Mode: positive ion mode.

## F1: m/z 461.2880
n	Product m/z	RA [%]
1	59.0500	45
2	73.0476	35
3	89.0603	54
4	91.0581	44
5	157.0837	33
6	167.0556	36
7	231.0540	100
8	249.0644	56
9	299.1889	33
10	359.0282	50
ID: By mass alone: 89.0603 C4H9O2+, 59.0500 C3H7O+. Commonly read as 89.0603 (polyethylene glycol unit), though other structures fit. RT 22.5 min.

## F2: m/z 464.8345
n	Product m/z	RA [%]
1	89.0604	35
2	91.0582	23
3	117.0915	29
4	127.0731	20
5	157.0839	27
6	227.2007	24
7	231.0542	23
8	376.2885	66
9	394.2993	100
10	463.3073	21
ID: By mass alone: 117.0915 C6H13O2+, 89.0604 C4H9O2+. Commonly read as 89.0604 (polyethylene glycol unit), though other structures fit. RT 22.5 min.

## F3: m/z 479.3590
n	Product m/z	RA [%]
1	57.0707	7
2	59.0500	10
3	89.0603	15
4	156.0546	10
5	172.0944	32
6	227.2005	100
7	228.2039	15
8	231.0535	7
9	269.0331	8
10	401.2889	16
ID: By mass alone: 89.0603 C4H9O2+, 59.0500 C3H7O+, 57.0707 C4H9+. Commonly read as 89.0603 (polyethylene glycol unit), though other structures fit. RT 22.5 min.

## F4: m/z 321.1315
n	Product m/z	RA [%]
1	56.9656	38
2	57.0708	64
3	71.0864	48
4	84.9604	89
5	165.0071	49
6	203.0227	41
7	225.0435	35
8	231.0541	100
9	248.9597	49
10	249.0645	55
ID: By mass alone: 71.0864 C5H11+. RT 22.5 min.

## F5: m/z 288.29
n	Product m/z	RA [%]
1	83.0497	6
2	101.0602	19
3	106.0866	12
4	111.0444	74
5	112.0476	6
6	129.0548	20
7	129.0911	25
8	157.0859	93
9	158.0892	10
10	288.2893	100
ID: By mass alone: 106.0866 C4H12NO2+, 83.0497 C5H7O+. RT 22.5 min.

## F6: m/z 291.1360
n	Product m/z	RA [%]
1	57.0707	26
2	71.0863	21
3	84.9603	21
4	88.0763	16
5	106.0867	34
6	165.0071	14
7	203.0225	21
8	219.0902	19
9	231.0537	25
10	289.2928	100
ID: By mass alone: 106.0867 C4H12NO2+, 88.0763 C4H10NO+, 71.0863 C5H11+, 57.0707 C4H9+. RT 22.6 min.

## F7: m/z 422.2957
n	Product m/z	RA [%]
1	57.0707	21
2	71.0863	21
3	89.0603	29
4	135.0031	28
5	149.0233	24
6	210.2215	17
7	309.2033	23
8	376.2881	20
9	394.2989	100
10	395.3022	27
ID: By mass alone: 89.0603 C4H9O2+, 71.0863 C5H11+. Commonly read as 89.0603 (polyethylene glycol unit), though other structures fit. RT 22.6 min.

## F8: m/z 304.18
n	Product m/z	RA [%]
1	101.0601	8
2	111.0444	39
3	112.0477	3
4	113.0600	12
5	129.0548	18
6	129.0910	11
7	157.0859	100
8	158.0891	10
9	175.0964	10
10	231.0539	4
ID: By mass alone: 113.0600 C6H9O2+, 111.0444 C6H7O2+, 101.0601 C5H9O2+. RT 22.6 min.

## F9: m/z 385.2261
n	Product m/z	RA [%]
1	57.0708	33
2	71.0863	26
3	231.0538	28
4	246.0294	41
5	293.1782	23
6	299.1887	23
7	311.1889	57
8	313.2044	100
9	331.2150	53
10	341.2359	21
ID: By mass alone: 71.0863 C5H11+. RT 22.6 min.

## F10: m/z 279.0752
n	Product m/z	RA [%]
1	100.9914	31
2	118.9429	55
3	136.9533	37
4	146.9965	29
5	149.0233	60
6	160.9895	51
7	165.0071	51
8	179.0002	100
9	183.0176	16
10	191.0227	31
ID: Likely calcium adduct ion: CaC10H18NO4Na+. RT 22.6 min.

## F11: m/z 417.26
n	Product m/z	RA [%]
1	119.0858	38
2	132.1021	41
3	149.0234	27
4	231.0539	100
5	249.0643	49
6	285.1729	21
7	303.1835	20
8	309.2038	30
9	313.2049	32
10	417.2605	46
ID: By mass alone: 132.1021 C6H14NO2+, 119.0858 C9H11+. RT 22.6 min.

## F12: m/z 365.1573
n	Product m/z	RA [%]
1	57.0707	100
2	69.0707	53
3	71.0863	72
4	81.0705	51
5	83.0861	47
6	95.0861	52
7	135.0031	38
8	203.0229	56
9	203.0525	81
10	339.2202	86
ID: By mass alone: 95.0861 C7H11+, 83.0861 C6H11+, 81.0705 C6H9+, 71.0863 C5H11+, 69.0707 C5H9+. RT 22.6 min.

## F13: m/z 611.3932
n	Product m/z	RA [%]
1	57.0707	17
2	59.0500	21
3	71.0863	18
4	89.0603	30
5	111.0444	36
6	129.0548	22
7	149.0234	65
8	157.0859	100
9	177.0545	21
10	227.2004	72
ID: By mass alone: 129.0548 C6H9O3+, 111.0444 C6H7O2+, 89.0603 C4H9O2+, 71.0863 C5H11+, 59.0500 C3H7O+, 57.0707 C4H9+. Commonly read as 89.0603 (polyethylene glycol unit), though other structures fit. RT 22.6 min.

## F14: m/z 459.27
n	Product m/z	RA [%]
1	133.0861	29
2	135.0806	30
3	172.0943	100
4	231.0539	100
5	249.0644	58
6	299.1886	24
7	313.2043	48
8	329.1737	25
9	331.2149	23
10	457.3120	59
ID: By mass alone: 135.0806 C9H11O+, 133.0861 C6H13O3+. Commonly read as 133.0861 (polyethylene glycol unit), though other structures fit. RT 22.6 min.

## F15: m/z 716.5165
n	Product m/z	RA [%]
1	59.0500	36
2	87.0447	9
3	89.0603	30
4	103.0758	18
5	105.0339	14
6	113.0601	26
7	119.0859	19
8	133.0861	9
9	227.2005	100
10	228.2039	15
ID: By mass alone: 133.0861 C6H13O3+, 119.0859 C9H11+, 113.0601 C6H9O2+, 103.0758 C5H11O2+, 89.0603 C4H9O2+, 87.0447 C4H7O2+, 59.0500 C3H7O+. Commonly read as 89.0603 (polyethylene glycol unit), though other structures fit. RT 22.6 min.

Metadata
Source: Theonella swinhoei
Instrument: Q Exactive
Preparation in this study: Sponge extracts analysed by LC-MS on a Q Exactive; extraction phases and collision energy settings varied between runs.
Project: Theonella swinhoei (white chemotype)
